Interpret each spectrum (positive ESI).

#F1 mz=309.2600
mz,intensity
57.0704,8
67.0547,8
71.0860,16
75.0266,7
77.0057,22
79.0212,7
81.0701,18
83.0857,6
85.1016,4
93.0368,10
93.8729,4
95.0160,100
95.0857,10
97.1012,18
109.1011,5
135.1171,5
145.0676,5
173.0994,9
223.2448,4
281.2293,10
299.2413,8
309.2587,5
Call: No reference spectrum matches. No confident formula. Losses from the precursor: C2H4 to 281.2293. Fragments with one fitting formula: 135.1171 C10H15+, 109.1011 C8H13+, 97.1012 C7H13+, 95.0857 C7H11+, 83.0857 C6H11+, 81.0701 C6H9+, 71.0860 C5H11+, 67.0547 C5H7+, 57.0704 C4H9+. Elutes at 439 s.

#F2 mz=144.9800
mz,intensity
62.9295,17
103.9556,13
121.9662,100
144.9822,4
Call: Reads as inorganic or metal-containing ion. This scan alone may not settle the call. Elutes at 441 s.

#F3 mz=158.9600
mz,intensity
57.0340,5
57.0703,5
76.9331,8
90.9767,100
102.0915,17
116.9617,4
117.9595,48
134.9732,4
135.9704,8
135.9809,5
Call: Reads as inorganic or metal-containing ion. Elutes at 433 s.

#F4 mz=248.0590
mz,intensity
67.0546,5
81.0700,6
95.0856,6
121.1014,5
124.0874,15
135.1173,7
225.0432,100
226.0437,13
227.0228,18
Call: Reads as siloxane background ion. Elutes at 449 s.

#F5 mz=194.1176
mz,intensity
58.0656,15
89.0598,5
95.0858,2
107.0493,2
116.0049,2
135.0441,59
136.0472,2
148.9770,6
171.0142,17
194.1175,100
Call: Tentatively (4-carboxyphenyl)methyl-trimethylazanium, C[N+](C)(C)Cc1ccc(C(=O)O)cc1 (C11H16NO2, [M]+). Elutes at 448 s.
Fragment ions: 194.1175 = C11H16NO2+ precursor | 135.0441 = C8H7O2+ | 58.0656 = C3H8N+
Structure candidates for C11H16NO2 [M]+, most likely first: (4-carboxyphenyl)methyl-trimethylazanium, C[N+](C)(C)Cc1ccc(C(=O)O)cc1, p=0.54 | (3-carboxyphenyl)methyl-trimethylazanium, C[N+](C)(C)Cc1cccc(C(=O)O)c1, p=0.06 | something else, p=0.40

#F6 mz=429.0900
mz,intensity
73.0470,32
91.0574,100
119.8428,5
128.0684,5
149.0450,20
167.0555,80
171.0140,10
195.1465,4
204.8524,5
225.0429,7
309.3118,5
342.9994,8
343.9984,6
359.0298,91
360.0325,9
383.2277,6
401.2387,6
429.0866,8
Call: Reads as siloxane background ion. Elutes at 439 s.

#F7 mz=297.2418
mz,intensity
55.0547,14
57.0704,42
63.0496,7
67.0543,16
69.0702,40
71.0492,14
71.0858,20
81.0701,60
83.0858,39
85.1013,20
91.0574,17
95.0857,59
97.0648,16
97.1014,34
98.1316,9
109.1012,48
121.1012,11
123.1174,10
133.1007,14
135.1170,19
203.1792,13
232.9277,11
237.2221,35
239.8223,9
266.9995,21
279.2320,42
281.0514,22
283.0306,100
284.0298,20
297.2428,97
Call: Composition C18H33O3+; not identified further. Elutes at 429 s.
Fragment ions: 297.2428 = C18H33O3+ precursor | 279.2320 = C18H31O2+ | 237.2221 = C16H29O+ | 203.1792 = C15H23+ | 135.1170 = C10H15+ | 133.1007 = C10H13+ | 123.1174 = C9H15+ | 121.1012 = C9H13+ | 109.1012 = C8H13+ | 97.1014 = C7H13+ | 97.0648 = C6H9O+ | 95.0857 = C7H11+ | 85.1013 = C6H13+ | 83.0858 = C6H11+ | 81.0701 = C6H9+ | 71.0858 = C5H11+ | 71.0492 = C4H7O+ | 69.0702 = C5H9+ | 67.0543 = C5H7+ | 57.0704 = C4H9+ | 55.0547 = C4H7+

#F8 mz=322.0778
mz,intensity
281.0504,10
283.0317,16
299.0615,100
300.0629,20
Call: Reads as siloxane background ion. Elutes at 440 s.

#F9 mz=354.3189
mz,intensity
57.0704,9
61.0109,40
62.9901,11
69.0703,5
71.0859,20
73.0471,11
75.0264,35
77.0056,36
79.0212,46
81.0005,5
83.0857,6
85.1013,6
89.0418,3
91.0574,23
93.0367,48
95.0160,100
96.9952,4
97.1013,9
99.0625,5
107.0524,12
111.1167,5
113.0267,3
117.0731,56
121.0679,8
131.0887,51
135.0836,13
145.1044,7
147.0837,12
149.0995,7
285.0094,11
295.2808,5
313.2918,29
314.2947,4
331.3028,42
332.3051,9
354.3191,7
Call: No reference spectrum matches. No confident formula. Fragments with one fitting formula: 97.1013 C7H13+, 85.1013 C6H13+, 83.0857 C6H11+, 71.0859 C5H11+, 69.0703 C5H9+, 57.0704 C4H9+. Elutes at 458 s.

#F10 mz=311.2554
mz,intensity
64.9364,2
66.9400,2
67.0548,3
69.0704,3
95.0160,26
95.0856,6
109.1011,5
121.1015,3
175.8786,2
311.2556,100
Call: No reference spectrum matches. No confident formula. Fragments with one fitting formula: 109.1011 C8H13+, 95.0856 C7H11+, 69.0704 C5H9+, 67.0548 C5H7+. Elutes at 431 s.

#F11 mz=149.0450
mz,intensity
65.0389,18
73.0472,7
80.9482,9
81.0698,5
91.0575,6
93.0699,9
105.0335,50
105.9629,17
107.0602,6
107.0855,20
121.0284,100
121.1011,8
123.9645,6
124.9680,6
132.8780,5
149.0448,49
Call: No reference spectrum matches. No confident formula. Elutes at 440 s.

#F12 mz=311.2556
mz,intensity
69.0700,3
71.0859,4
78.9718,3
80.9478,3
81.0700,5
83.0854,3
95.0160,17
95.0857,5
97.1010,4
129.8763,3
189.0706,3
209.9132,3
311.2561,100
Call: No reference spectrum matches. No confident formula. Fragments with one fitting formula: 97.1010 C7H13+, 95.0857 C7H11+, 83.0854 C6H11+, 81.0700 C6H9+, 71.0859 C5H11+, 69.0700 C5H9+. Elutes at 449 s.

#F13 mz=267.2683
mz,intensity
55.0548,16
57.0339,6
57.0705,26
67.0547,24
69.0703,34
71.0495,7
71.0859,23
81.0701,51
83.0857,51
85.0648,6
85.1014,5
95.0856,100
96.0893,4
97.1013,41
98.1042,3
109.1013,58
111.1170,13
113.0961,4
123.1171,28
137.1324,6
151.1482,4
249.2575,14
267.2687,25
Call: Composition C18H35O+; not identified further. Class: Fatty Acyls. Elutes at 435 s.
Fragment ions: 267.2687 = C18H35O+ precursor | 249.2575 = C18H33+ | 137.1324 = C10H17+ | 123.1171 = C9H15+ | 111.1170 = C8H15+ | 109.1013 = C8H13+ | 97.1013 = C7H13+ | 95.0856 = C7H11+ | 85.1014 = C6H13+ | 85.0648 = C5H9O+ | 83.0857 = C6H11+ | 81.0701 = C6H9+ | 71.0859 = C5H11+ | 71.0495 = C4H7O+ | 69.0703 = C5H9+ | 67.0547 = C5H7+ | 57.0705 = C4H9+ | 57.0339 = C3H5O+ | 55.0548 = C4H7+

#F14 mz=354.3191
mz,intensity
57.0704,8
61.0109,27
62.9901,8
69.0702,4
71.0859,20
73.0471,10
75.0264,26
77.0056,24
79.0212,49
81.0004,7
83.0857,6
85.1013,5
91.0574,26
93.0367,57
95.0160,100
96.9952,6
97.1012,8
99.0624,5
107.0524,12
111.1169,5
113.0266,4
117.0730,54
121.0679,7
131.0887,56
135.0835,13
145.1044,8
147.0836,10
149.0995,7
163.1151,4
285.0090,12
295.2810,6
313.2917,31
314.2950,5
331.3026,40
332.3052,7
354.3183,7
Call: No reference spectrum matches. No confident formula. Fragments with one fitting formula: 97.1012 C7H13+, 85.1013 C6H13+, 83.0857 C6H11+, 71.0859 C5H11+, 57.0704 C4H9+. Elutes at 438 s.

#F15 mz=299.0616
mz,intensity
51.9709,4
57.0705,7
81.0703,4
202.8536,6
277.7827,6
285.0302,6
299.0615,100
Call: Ion formula probably C12H16N2O3PS+. Elutes at 458 s.

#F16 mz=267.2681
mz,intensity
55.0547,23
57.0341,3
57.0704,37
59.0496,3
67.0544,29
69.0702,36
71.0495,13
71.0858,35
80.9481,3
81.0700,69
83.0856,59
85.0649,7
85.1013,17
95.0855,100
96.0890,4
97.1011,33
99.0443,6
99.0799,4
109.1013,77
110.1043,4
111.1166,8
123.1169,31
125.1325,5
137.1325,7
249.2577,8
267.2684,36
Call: Composition C18H35O+; not identified further. Class: Fatty Acyls. Elutes at 457 s.
Fragment ions: 267.2684 = C18H35O+ precursor | 249.2577 = C18H33+ | 137.1325 = C10H17+ | 125.1325 = C9H17+ | 123.1169 = C9H15+ | 111.1166 = C8H15+ | 109.1013 = C8H13+ | 97.1011 = C7H13+ | 95.0855 = C7H11+ | 85.1013 = C6H13+ | 85.0649 = C5H9O+ | 83.0856 = C6H11+ | 81.0700 = C6H9+ | 71.0858 = C5H11+ | 71.0495 = C4H7O+ | 69.0702 = C5H9+ | 67.0544 = C5H7+ | 57.0704 = C4H9+ | 55.0547 = C4H7+

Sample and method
Species: Rattus
Mass spectrometer: Q Exactive
Preparation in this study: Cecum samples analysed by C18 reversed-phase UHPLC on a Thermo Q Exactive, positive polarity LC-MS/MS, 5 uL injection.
Run details: run type: standard; material: standard mix; method: C18 reversed-phase UHPLC, Q Exactive, positive mode
Project: SEED - Rat Cecum
